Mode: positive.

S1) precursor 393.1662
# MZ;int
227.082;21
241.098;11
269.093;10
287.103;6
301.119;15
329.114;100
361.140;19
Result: Ion C19H25N2O7+, likely [M+H]+ of C19H24N2O7; structure open. RT 376 s.
Annotated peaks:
  361.140: C18H21N2O6+ (loss of CH4O)
  329.114: C17H17N2O5+ (loss of C2H8O2)
  301.119: C16H17N2O4+ (loss of C3H8O3)
  287.103: C15H15N2O4+ (loss of C4H10O3)
  241.098: C14H13N2O2+ (loss of C5H12O5)
  227.082: C13H11N2O2+ (loss of C6H14O5)

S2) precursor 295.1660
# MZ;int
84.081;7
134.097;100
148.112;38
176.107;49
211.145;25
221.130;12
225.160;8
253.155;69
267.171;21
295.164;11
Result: Ion formula probably C15H23N2O4+. RT 383 s.
Annotated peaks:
  295.164: C15H23N2O4+ (precursor)
  267.171: C14H23N2O3+ (loss of CO)
  253.155: C13H21N2O3+ (loss of C2H2O)
  225.160: C12H21N2O2+ (loss of C3H2O2)
  211.145: C11H19N2O2+ (loss of C4H4O2)
  176.107: C11H14NO+ (loss of C4H9NO3)
  148.112: C10H14N+ (loss of C5H9NO4)
  134.097: C9H12N+ (loss of C6H11NO4)
  84.081: C5H10N+

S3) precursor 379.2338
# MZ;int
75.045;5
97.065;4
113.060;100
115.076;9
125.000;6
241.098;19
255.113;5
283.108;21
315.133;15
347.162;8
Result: Ion formula probably C18H35O8+. Another ion of the same compound would help confirm this. RT 385 s.
Annotated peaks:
  115.076: C6H11O2+
  113.060: C6H9O2+
  97.065: C6H9O+
  75.045: C3H7O2+

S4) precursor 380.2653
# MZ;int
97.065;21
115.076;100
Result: Ion C18H38NO7+, likely [M+NH4]+ of C18H34O7; structure open. RT 400 s.
Annotated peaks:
  115.076: C6H11O2+
  97.065: C6H9O+

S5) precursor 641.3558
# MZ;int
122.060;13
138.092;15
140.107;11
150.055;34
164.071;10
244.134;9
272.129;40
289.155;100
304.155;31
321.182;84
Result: The ion at 321.182 would be the monomer if this is a proton-bound dimer. Formula candidates: C34H49N4O8+ (score 0.24, explains 98%). By mass alone: 140.107 C8H14NO+, 138.092 C8H12NO+, 122.060 C7H8NO+. RT 403 s.

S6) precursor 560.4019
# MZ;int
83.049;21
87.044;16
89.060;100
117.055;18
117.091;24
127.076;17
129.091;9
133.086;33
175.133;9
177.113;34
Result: Ion C26H58NO11+, likely [M+NH4]+ of C26H54O11; structure open. Class: Organooxygen compounds. RT 405 s.
Annotated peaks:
  177.113: C8H17O4+
  175.133: C9H19O3+
  129.091: C7H13O2+
  127.076: C7H11O2+
  117.091: C6H13O2+
  117.055: C5H9O3+
  89.060: C4H9O2+
  87.044: C4H7O2+
  83.049: C5H7O+
Candidates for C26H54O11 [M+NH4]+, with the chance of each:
  12% CC(CO)OCC(C)OCC(C)OCC(C)OCC(C)OCC(C)OCCOCCOCCOCCO (in silico)
  4% CC(O)COC(C)COC(C)COC(C)COC(C)COC(C)COCCOCCOCCOCCO (in silico)
  84% not listed

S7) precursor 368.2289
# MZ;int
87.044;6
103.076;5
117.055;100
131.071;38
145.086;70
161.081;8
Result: Ion C16H34NO8+, likely [M+NH4]+ of C16H30O8; structure open. RT 409 s.
Annotated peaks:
  161.081: C7H13O4+
  145.086: C7H13O3+
  131.071: C6H11O3+
  117.055: C5H9O3+
  103.076: C5H11O2+
  87.044: C4H7O2+
Candidates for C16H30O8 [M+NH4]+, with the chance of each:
  16% CCOC(=O)CCOCCOCCOCCOCCC(=O)OCC
  10% C=CCOCCOCCOCCOCCOCCOCC(=O)OC
  6% C=CCOCCOCCOCCOCCOCCOCCC(=O)O
  4% C=COCCOCCOCCOCCOCCOCCC(=O)OC
  64% not listed

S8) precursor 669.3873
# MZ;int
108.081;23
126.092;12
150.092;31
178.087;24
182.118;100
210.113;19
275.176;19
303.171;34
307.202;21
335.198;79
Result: Ion formula probably C36H53N4O8+. RT 431 s.
Annotated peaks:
  335.198: C18H27N2O4+
  307.202: C17H27N2O3+
  303.171: C17H23N2O3+
  275.176: C16H23N2O2+
  210.113: C11H16NO3+
  182.118: C10H16NO2+
  178.087: C10H12NO2+
  150.092: C9H12NO+
  126.092: C7H12NO+
  108.081: C7H10N+

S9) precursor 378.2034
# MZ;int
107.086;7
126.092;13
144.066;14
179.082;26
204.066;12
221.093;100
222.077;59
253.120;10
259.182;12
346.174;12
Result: Ion formula probably C19H28N3O5+. Another ion of the same compound would help confirm this. RT 439 s.
Annotated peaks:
  259.182: C16H23N2O+ (loss of C3H5NO4)
  253.120: C12H17N2O4+ (loss of C7H11NO)
  222.077: C11H12NO4+ (loss of C8H16N2O)
  221.093: C11H13N2O3+ (loss of C8H15NO2)
  204.066: C11H10NO3+ (loss of C8H18N2O2)
  179.082: C9H11N2O2+ (loss of C10H17NO3)
  144.066: C6H10NO3+
  126.092: C7H12NO+
  107.086: C8H11+

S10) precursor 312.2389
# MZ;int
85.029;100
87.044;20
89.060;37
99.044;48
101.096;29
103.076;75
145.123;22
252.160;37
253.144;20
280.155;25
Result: Ion C14H34NO6+, likely [M+NH4]+ of C14H30O6; structure open. This scan alone may not settle the call. RT 440 s.
Annotated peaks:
  145.123: C8H17O2+ (loss of C6H17NO4)
  103.076: C5H11O2+
  101.096: C6H13O+
  99.044: C5H7O2+
  89.060: C4H9O2+
  87.044: C4H7O2+
  85.029: C4H5O2+
Candidates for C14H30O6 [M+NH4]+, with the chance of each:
  15% 1-[2-[2-[2-(2,2-dimethoxyethoxy)ethoxy]ethoxy]ethoxy]butane, CCCCOCCOCCOCCOCC(OC)OC
  85% not listed

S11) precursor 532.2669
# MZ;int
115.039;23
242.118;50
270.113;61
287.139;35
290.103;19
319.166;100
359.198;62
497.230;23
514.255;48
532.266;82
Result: Ion C27H38N3O8+, likely [M+H]+ of C27H37N3O8; structure open. RT 442 s.
Annotated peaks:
  532.266: C27H38N3O8+ (precursor)
  514.255: C27H36N3O7+ (loss of H2O)
  497.230: C27H33N2O7+ (loss of H2O + NH3)
  359.198: C20H27N2O4+ (loss of C7H11NO4)
  319.166: C17H23N2O4+
  290.103: C15H16NO5+
  287.139: C16H19N2O3+
  270.113: C16H16NO3+
  242.118: C15H16NO2+
  115.039: C5H7O3+

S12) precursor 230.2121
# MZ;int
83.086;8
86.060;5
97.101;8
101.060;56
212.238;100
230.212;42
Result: Ion formula probably C13H28NO2+. RT 443 s.

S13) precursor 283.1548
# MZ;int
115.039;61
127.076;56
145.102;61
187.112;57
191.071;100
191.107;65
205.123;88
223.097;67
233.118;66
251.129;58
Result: Ion C15H23O5+, likely [M+H]+ of C15H22O5; structure open. RT 443 s.
Annotated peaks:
  251.129: C14H19O4+ (loss of CH4O)
  233.118: C14H17O3+ (loss of CH6O2)
  223.097: C12H15O4+ (loss of C3H8O)
  205.123: C13H17O2+ (loss of C2H6O3)
  191.107: C12H15O2+ (loss of C3H8O3)
  187.112: C13H15O+ (loss of C2H8O4)
  145.102: C11H13+ (loss of C4H10O5)
  127.076: C7H11O2+ (loss of C8H12O3)
  115.039: C5H7O3+ (loss of C10H16O2)

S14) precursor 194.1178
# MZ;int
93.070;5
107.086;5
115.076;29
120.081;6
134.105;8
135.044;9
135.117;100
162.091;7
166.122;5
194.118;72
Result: Ion formula probably C11H16NO2+. RT 458 s.
Annotated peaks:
  194.118: C11H16NO2+ (precursor)
  162.091: C10H12NO+ (loss of CH4O)
  135.117: C10H15+ (loss of CHNO2)
  135.044: C8H7O2+ (loss of C3H9N)
  120.081: C8H10N+ (loss of C3H6O2)
  115.076: C6H11O2+ (loss of C5H5N)
  107.086: C8H11+ (loss of C3H5NO2)
  93.070: C7H9+ (loss of C4H7NO2)

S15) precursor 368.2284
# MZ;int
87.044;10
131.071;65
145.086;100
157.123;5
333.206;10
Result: Ion formula probably C16H34NO8+. RT 460 s.
Annotated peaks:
  157.123: C9H17O2+
  145.086: C7H13O3+
  131.071: C6H11O3+
  87.044: C4H7O2+

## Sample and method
Source given for the study: environmental samples
Mass spectrometer: Q Exactive
Material: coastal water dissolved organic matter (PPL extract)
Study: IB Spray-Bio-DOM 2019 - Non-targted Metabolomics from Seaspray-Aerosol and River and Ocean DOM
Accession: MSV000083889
